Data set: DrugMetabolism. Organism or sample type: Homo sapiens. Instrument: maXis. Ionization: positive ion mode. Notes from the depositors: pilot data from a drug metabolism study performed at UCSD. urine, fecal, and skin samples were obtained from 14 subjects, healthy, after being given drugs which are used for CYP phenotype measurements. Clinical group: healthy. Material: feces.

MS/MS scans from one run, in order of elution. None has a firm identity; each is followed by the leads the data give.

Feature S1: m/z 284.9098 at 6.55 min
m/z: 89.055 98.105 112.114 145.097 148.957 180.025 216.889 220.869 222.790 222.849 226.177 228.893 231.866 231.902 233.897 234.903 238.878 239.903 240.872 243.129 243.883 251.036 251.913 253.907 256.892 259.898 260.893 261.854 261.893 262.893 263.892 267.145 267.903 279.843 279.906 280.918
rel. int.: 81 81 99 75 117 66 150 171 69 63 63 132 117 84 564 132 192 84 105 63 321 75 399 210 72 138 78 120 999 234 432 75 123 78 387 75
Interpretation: Likely inorganic or metal-containing ion. This scan alone may not settle the call. (p = 0.76)

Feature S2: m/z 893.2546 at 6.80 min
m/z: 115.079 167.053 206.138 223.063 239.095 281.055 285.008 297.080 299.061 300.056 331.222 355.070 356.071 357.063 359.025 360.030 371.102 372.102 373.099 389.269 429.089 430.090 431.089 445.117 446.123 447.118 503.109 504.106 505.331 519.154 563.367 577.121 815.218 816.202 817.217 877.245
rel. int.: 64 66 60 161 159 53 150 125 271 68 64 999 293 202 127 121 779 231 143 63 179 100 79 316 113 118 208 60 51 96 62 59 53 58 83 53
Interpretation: Likely siloxane background ion. This scan alone may not settle the call. (p = 0.93)

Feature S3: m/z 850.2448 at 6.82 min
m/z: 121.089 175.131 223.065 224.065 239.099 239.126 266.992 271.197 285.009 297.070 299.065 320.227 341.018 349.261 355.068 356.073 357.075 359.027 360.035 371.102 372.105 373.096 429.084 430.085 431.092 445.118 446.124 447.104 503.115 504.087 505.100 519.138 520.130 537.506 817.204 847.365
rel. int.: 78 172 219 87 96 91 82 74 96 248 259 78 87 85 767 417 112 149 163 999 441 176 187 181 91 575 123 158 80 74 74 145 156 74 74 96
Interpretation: Likely siloxane background ion. This scan alone may not settle the call. (p = 0.92)

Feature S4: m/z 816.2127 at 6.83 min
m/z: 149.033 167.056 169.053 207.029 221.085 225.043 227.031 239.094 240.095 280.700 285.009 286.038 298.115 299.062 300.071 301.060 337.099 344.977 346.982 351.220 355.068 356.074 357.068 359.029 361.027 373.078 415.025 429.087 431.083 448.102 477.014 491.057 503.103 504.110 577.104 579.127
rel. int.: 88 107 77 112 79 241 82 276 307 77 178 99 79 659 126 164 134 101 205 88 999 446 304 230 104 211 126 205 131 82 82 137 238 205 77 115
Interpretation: Likely siloxane background ion. This scan alone may not settle the call. (p = 0.93)

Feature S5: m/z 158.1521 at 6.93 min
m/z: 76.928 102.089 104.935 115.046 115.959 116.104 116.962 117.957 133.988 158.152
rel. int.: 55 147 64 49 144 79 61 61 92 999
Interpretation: Likely inorganic or metal-containing ion. This scan alone may not settle the call. (p = 0.72)

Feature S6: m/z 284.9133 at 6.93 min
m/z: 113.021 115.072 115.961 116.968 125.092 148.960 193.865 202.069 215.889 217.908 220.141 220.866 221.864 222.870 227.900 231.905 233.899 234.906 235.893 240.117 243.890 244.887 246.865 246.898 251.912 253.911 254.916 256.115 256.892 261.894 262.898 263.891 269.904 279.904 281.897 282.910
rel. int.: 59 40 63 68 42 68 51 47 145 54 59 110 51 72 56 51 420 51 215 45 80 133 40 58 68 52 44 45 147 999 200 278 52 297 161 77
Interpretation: Likely inorganic or metal-containing ion. (p = 0.80)

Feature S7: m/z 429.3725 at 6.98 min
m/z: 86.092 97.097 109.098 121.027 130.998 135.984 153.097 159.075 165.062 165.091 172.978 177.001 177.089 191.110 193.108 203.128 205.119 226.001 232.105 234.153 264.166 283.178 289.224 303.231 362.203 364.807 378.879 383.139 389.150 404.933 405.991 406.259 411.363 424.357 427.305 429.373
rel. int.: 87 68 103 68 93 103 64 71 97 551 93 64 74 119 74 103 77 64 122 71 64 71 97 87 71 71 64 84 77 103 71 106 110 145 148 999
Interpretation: Tentative composition C29H49O2+.

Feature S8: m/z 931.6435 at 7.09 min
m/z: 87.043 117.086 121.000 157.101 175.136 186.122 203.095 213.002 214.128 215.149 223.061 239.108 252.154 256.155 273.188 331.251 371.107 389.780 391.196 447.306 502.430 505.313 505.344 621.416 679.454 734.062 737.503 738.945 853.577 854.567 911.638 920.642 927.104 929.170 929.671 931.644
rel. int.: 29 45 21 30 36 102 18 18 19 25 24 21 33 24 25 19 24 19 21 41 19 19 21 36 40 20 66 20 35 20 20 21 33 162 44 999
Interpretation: Losses from the precursor: HF to 911.638. Small ions: 157.101 C12H13+, 87.043 C4H7O2+. Formula: undetermined. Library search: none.

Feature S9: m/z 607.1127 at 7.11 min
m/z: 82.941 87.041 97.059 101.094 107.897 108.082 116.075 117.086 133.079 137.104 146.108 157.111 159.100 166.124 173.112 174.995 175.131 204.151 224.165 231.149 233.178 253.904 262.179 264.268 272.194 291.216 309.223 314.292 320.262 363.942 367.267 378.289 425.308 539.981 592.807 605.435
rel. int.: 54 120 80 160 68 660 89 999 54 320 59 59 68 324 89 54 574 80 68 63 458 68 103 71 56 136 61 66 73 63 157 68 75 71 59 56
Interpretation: Small ions: 166.124 C10H16NO+, 108.082 C7H10N+. Formula: undetermined. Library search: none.

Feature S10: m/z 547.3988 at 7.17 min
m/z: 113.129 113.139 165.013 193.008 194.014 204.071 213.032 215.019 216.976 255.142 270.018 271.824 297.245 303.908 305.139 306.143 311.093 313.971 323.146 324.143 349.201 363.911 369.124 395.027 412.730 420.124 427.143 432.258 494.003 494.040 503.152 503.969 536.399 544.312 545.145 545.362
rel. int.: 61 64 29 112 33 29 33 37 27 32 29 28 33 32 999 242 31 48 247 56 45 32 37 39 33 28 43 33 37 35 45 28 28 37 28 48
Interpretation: Likely formula C33H54O6 ([M+H]+, ion C33H55O6+). This scan alone may not settle the call. (p = 0.84).
Peak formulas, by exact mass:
  305.139 C17H21O5+
  323.146 C17H23O6+
  349.201 C20H29O5+
Candidates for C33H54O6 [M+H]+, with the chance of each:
  Tris(2-ethylhexyl)trimellitate, CCCCC(CC)COC(=O)c1ccc(C(=O)OCC(CC)CCCC)c(C(=O)OCC(CC)CCCC)c1 (0.30)
  trioctyl benzene-1,2,4-tricarboxylate, CCCCCCCCOC(=O)c1ccc(C(=O)OCCCCCCCC)c(C(=O)OCCCCCCCC)c1 (0.11)
  tris(2-methylheptyl) benzene-1,2,4-tricarboxylate, CCCCCC(C)COC(=O)c1ccc(C(=O)OCC(C)CCCCC)c(C(=O)OCC(C)CCCCC)c1 (0.08)
  CCCCCC(C)COC(=O)c1ccc(C(=O)OCCC(C)CCCC)c(C(=O)OCCCCC(C)CC)c1 (0.03)
  not listed (0.48)

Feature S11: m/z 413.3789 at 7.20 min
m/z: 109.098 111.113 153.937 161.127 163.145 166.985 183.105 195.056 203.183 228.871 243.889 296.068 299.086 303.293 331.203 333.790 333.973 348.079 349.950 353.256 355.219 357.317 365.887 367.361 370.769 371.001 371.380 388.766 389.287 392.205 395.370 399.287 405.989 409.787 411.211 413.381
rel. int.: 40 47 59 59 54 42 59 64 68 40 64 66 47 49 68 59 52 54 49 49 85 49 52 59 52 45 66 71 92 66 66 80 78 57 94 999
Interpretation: Tentative composition C29H49O+. This scan alone may not settle the call.

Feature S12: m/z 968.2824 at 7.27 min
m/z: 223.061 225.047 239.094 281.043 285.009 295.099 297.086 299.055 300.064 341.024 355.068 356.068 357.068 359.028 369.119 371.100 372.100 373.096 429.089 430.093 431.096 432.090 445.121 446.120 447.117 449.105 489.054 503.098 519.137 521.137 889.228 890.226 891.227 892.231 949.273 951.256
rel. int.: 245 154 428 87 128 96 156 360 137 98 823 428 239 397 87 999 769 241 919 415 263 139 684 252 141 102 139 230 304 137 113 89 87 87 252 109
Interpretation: Likely siloxane background ion. This scan alone may not settle the call. (p = 0.93)

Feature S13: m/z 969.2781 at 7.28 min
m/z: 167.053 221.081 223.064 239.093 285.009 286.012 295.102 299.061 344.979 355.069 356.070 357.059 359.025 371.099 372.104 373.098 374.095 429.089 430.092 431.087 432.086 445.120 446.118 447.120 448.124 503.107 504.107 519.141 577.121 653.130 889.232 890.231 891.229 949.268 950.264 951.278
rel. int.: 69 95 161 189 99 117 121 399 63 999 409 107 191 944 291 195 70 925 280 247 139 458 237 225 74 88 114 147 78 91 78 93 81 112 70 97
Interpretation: Likely siloxane background ion. (p = 0.95)

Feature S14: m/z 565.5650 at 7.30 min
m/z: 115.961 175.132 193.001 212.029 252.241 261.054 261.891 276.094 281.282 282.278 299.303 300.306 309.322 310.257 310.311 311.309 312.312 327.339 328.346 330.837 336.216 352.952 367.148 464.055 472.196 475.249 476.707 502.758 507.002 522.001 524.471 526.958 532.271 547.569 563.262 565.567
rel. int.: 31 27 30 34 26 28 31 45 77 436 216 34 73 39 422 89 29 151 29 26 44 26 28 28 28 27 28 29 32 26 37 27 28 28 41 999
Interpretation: Tentative composition C36H73N2O2+. (p = 0.56).
Peak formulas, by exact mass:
  281.282 C19H37O+
  282.278 C18H36NO+
  299.303 C18H39N2O+
  310.311 C20H40NO+
  327.339 C20H43N2O+
  565.567 precursor
Candidates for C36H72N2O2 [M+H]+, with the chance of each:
  N-[2-(hexadecanoylamino)ethyl]octadecanamide, CCCCCCCCCCCCCCCCCC(=O)NCCNC(=O)CCCCCCCCCCCCCCC (0.32)
  N-[4-(hexadecanoylamino)butyl]hexadecanamide, CCCCCCCCCCCCCCCC(=O)NCCCCNC(=O)CCCCCCCCCCCCCCC (0.07)
  not listed (0.61)

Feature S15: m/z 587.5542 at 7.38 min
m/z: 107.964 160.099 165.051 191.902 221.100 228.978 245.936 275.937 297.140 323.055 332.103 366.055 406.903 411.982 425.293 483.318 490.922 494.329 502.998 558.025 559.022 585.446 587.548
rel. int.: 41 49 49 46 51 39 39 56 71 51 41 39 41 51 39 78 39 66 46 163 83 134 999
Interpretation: The ion is C36H72N2NaO2+. This ion alone may not settle the call.

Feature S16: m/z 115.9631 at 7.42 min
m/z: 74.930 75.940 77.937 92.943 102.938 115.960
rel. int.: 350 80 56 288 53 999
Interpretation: Likely inorganic or metal-containing ion. This scan alone may not settle the call. (p = 0.71)
